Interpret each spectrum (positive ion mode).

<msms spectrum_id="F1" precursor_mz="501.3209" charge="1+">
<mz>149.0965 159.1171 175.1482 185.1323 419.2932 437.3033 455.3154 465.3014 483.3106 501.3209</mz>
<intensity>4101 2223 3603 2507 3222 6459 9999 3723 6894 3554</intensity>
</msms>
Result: C30H45O6+; most likely C30H44O6 as [M+H]+. No structure assigned. (p = 0.81). Retention 15.3 min. Energy setting: 30.
Chance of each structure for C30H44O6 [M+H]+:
0.07 Diospyric acid a, C=C1CCC2(C(=O)O)CCC3(C)C(=CCC4C5(C)CCC(O)C(C)(C(=O)O)C5CCC43C)C2C1(C)O
0.03 CC1=C(C)C2C3=CCC4C5(C)CC(O)C(O)C(C)(C(=O)O)C5CCC4(C)C3(C)CCC2C(C(=O)O)C1
0.90 other
Peak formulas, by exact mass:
149.0965 = C10H13O+
159.1171 = C12H15+
175.1482 = C13H19+
185.1323 = C14H17+
455.3154 = C29H43O4+ (CH2O2 lost)
465.3014 = C30H41O4+ (2 H2O lost)
483.3106 = C30H43O5+ (H2O lost)
501.3209 = C30H45O6+ precursor

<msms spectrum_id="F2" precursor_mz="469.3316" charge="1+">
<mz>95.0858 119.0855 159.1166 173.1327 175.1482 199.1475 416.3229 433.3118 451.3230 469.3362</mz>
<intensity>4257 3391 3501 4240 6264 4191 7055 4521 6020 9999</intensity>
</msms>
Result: Losses from the precursor: 2 H2O to 433.3118. Low-mass fragments fit 173.1327 C13H17+, 159.1166 C12H15+, 119.0855 C9H11+, 95.0858 C7H11+. Formula: undetermined. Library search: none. Retention 13.6 min. Energy setting: 30.

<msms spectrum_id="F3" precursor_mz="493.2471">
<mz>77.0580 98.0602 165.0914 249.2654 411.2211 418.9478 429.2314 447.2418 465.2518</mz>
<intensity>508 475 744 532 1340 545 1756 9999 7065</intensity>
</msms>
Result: Losses from the precursor: CO to 465.2518, CH2O2 to 447.2418, CH2O2 + H2O to 429.2314. Low-mass fragments fit 165.0914 C10H13O2+. Formula: undetermined. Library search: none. Retention 15.0 min. Energy setting: 30.

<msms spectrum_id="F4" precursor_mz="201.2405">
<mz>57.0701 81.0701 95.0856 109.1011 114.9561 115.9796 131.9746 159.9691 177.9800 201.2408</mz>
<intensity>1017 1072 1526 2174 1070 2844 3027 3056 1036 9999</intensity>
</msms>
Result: Composition C13H30N+; not identified further. The selected precursor is its M+1 isotope peak. The spectrum may be mixed. Retention 15.4 min. Energy setting: 30.

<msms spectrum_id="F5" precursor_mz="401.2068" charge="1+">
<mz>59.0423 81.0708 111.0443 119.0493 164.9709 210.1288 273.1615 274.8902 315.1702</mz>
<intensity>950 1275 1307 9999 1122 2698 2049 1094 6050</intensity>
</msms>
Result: Ion formula probably C22H29N2O5+. (p = 0.78). Retention 14.3 min. Energy setting: 30.
Peak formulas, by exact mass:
81.0708 = C6H9+
111.0443 = C6H7O2+
119.0493 = C8H7O+
210.1288 = C15H16N+
315.1702 = C18H23N2O3+ (C4H6O2 lost)

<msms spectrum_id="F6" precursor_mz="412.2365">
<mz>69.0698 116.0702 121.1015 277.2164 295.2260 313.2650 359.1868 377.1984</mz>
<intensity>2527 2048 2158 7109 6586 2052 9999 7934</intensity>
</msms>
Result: Ion formula probably C18H38NO7S+. A better scan would help confirm this. Retention 13.5 min. Energy setting: 30.

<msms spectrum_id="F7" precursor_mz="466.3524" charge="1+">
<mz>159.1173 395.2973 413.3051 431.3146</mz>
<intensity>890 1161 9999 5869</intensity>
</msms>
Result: C27H48NO5+; most likely C27H44O5 as [M+NH4]+. No structure assigned. (p = 0.89). Retention 13.8 min. Energy setting: 30.
Peak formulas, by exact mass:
159.1173 = C12H15+
413.3051 = C27H41O3+ (2 H2O + NH3 lost)
431.3146 = C27H43O4+ (H2O + NH3 lost)

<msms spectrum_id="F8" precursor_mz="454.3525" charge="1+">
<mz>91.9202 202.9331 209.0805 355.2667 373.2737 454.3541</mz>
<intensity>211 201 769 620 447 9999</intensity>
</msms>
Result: Ion formula probably C26H48NO5+. (p = 0.62). Retention 14.9 min. Energy setting: 30.
Peak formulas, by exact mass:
209.0805 = C11H13O4+
373.2737 = C24H37O3+ (C2H11NO2 lost)
454.3541 = C26H48NO5+ precursor

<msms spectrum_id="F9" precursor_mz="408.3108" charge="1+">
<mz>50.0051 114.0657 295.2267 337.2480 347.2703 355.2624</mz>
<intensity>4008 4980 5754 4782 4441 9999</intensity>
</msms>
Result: C24H42NO4+; most likely C24H38O4 as [M+NH4]+. No structure assigned. The spectrum may be mixed. Retention 14.1 min. Energy setting: 30.

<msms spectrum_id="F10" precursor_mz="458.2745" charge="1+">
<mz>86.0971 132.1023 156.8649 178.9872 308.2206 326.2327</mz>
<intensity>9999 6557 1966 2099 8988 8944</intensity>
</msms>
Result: Ion formula probably C23H40NO8+. (p = 0.74). Retention 13.4 min. Energy setting: 30.
Chance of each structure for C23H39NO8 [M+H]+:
0.07 CCC1CC(C(=O)NC(C(=O)O)C(C)CC)C2CCC(OC3OCC(O)C(O)C3O)C2C1 (in silico)
0.03 O=C1CCCC=C1CCCCCCCC1NC(CO)C(O)C1OC1OCC(O)C(O)C1O (in silico)
0.90 other
Peak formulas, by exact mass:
86.0971 = C5H12N+
132.1023 = C6H14NO2+
326.2327 = C18H32NO4+

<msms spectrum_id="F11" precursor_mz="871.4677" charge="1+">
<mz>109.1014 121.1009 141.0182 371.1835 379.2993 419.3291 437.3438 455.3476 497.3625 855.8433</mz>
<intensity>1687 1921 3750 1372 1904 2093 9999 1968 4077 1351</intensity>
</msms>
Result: Ion formula probably C44H71O17+. Retention 13.5 min. Energy setting: 30.

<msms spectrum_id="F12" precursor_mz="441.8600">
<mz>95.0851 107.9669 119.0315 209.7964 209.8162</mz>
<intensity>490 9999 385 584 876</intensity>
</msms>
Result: Likely inorganic or metal-containing ion. (p = 0.65). Retention 15.4 min. Energy setting: 30.

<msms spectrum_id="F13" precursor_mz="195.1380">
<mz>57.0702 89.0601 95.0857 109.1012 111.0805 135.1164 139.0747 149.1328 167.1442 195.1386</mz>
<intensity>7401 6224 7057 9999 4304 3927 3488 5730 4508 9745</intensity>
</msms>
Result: C12H19O2+; most likely C12H18O2 as [M+H]+. No structure assigned. (p = 0.82). Retention 14.9 min. Energy setting: 30.
Peak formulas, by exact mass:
57.0702 = C4H9+
95.0857 = C7H11+
109.1012 = C8H13+ (C4H6O2 lost)
111.0805 = C7H11O+ (C5H8O lost)
135.1164 = C10H15+ (C2H4O2 lost)
139.0747 = C8H11O2+ (C4H8 lost)
149.1328 = C11H17+ (CH2O2 lost)
195.1386 = C12H19O2+ precursor

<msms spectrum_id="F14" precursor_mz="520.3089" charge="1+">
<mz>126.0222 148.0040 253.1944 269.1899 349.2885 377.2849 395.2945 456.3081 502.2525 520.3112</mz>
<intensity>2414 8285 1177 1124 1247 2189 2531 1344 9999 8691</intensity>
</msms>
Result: Formula: undetermined. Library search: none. Retention 13.7 min. Energy setting: 30.

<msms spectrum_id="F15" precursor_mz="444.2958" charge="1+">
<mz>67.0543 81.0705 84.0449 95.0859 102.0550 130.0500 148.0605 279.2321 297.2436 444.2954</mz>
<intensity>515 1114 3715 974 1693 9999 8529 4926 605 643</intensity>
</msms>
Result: Tentatively 2-(17-carboxyheptadecanoylamino)pentanedioic acid, O=C(O)CCCCCCCCCCCCCCCCC(=O)NC(CCC(=O)O)C(=O)O or a related isomer (C23H41NO7, [M+H]+). (p = 0.52). Retention 14.3 min. Energy setting: 30.
Chance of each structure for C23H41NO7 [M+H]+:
0.17 2-(17-carboxyheptadecanoylamino)pentanedioic acid, O=C(O)CCCCCCCCCCCCCCCCC(=O)NC(CCC(=O)O)C(=O)O
0.05 O=C(O)CCC(NC(=O)CCCCCCCC1OC1CCCCCCCCO)C(=O)O (in silico)
0.04 CCCCCCC(O)CC1OC1CCCCCCCC(=O)NC(CCC(=O)O)C(=O)O (in silico)
0.74 other
Peak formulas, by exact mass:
67.0543 = C5H7+
81.0705 = C6H9+
84.0449 = C4H6NO+
95.0859 = C7H11+
102.0550 = C4H8NO2+
130.0500 = C5H8NO3+
148.0605 = C5H10NO4+
279.2321 = C18H31O2+
297.2436 = C18H33O3+
444.2954 = C23H42NO7+ precursor

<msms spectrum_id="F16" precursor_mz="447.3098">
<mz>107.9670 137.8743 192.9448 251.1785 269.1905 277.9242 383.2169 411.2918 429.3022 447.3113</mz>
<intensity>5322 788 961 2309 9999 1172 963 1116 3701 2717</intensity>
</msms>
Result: C27H43O5+; most likely C27H42O5 as [M+H]+. No structure assigned. Retention 14.2 min. Energy setting: 30.

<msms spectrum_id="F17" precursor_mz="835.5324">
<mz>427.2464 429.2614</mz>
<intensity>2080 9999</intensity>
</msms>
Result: Likely 3-alpha-7-beta-12-keto, CC(CCC(=O)O)C1CCC2C3C(O)CC4CC(O)CCC4(C)C3CC(=O)C12C or a close isomer (C24H38O5, [2M+Na]+). This ion alone may not settle the call. (p = 0.76). Retention 14.3 min. Energy setting: 30.
Peak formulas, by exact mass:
427.2464 = C24H36NaO5+
429.2614 = C24H38NaO5+

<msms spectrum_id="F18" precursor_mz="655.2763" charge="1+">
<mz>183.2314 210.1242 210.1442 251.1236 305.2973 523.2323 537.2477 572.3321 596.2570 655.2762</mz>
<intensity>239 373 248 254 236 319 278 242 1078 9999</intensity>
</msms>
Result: Formula: undetermined. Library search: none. Retention 14.0 min. Energy setting: 30.

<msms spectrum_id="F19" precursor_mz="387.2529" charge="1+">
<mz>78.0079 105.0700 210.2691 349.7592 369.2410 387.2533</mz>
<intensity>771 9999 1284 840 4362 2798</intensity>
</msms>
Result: Tentatively Bufalin, CC12CCC(O)CC1CCC1C2CCC2(C)C(c3ccc(=O)oc3)CCC12O or a related isomer (C24H34O4, [M+H]+). (p = 0.52). Retention 15.2 min. Energy setting: 30.
Chance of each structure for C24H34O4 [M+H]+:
0.41 Bufalin, CC12CCC(O)CC1CCC1C2CCC2(C)C(c3ccc(=O)oc3)CCC12O
0.04 CC12CCC3(CO3)CC1CCC1C2CCC2(C)C(C3=CC(=O)OC3)CCC12O
0.04 CCCCCC(O)c1ccc(C2CCC(=O)C2CC=CCCCC(=O)O)cc1
0.51 other
Peak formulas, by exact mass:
105.0700 = C8H9+
387.2533 = C24H35O4+ precursor

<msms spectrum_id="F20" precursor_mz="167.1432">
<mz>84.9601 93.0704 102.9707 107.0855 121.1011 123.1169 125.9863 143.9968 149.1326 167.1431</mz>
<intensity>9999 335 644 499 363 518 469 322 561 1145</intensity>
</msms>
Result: Composition C11H19O+; not identified further. Much of the strong signal is not assigned to this ion. The spectrum may be mixed. Retention 13.5 min. Energy setting: 30.

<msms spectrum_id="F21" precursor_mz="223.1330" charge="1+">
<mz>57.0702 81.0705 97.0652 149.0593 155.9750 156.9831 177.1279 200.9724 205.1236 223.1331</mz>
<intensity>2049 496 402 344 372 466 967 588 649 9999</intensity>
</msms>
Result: C13H19O3+; most likely C13H18O3 as [M+H]+. No structure assigned. (p = 0.87). Retention 14.6 min. Energy setting: 30.
Peak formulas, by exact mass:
57.0702 = C4H9+
81.0705 = C6H9+
97.0652 = C6H9O+
149.0593 = C9H9O2+ (C4H10O lost)
177.1279 = C12H17O+ (CH2O2 lost)
223.1331 = C13H19O3+ precursor

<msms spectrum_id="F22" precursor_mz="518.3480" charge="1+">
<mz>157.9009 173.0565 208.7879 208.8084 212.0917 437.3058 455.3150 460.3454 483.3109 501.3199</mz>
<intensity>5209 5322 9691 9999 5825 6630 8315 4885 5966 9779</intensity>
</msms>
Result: Ion formula probably C30H48NO6+. (p = 0.51). Retention 15.4 min. Energy setting: 30.
Peak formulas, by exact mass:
212.0917 = C10H14NO4+
437.3058 = C29H41O3+ (CH7NO3 lost)
455.3150 = C29H43O4+ (CH5NO2 lost)
483.3109 = C30H43O5+ (H2O + NH3 lost)
501.3199 = C30H45O6+ (NH3 lost)

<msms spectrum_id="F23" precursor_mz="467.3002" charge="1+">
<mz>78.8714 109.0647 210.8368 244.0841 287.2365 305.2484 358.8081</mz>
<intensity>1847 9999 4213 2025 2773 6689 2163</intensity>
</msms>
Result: Losses from the precursor: C6H10O5 to 305.2484, C6H12O6 to 287.2365. Low-mass fragments fit 109.0647 C7H9O+. Formula: undetermined. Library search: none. Retention 15.4 min. Energy setting: 30.

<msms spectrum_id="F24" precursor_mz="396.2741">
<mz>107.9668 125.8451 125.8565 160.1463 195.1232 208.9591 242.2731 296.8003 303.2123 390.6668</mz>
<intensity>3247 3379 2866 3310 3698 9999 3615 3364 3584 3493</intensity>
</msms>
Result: Ion formula probably C22H38NO5+. Much of the strong signal is not assigned to this ion. Retention 15.2 min. Energy setting: 30.

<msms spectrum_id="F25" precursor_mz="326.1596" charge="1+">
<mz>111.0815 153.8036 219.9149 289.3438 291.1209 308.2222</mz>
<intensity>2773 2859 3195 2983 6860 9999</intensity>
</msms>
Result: Composition C16H24NO6+; not identified further. This ion alone may not settle the call. Much of the strong signal is not assigned to this ion. Retention 14.0 min. Energy setting: 30.

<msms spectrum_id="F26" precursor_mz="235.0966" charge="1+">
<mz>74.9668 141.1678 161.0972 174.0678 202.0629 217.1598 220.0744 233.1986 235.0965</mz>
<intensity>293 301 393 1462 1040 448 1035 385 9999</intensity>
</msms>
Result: Ion formula probably C13H15O4+. The call may need more than this one scan. Retention 14.7 min. Energy setting: 30.

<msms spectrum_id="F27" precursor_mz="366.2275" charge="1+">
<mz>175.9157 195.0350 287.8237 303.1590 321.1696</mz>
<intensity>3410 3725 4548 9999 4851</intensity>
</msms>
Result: Ion formula probably C20H32NO5+. (p = 0.89). Retention 14.7 min. Energy setting: 30.
Peak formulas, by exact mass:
303.1590 = C18H23O4+ (C2H9NO lost)
321.1696 = C18H25O5+ (C2H7N lost)

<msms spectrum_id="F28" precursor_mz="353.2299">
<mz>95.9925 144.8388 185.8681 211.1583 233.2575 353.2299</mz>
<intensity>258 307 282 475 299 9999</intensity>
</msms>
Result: Composition C18H34NaO5+; not identified further. This ion alone may not settle the call. Retention 15.0 min. Energy setting: 30.

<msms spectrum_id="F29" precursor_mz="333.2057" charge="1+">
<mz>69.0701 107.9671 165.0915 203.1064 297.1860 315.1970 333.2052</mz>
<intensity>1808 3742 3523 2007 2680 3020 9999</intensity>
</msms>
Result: C20H29O4+; most likely C20H28O4 as [M+H]+. No structure assigned. (p = 0.71). Retention 15.4 min. Energy setting: 30.
Peak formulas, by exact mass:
69.0701 = C5H9+
165.0915 = C10H13O2+
203.1064 = C13H15O2+
297.1860 = C20H25O2+ (2 H2O lost)
333.2052 = C20H29O4+ precursor

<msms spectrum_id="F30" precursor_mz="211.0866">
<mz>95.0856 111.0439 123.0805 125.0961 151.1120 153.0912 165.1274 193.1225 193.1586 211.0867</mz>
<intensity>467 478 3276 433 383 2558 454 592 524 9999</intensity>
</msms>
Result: Ion formula probably C13H11N2O+. The call may need more than this one scan. The spectrum may be mixed. Retention 14.1 min. Energy setting: 30.

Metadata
MS platform: Thermo Q Exactive Orbitrap
Run type: pooled QC
This injection: chromatography: Reversed phase; Thermo Hypersil GOLD aQ (100 x 2.1mm,1.9um); material: Feces
Data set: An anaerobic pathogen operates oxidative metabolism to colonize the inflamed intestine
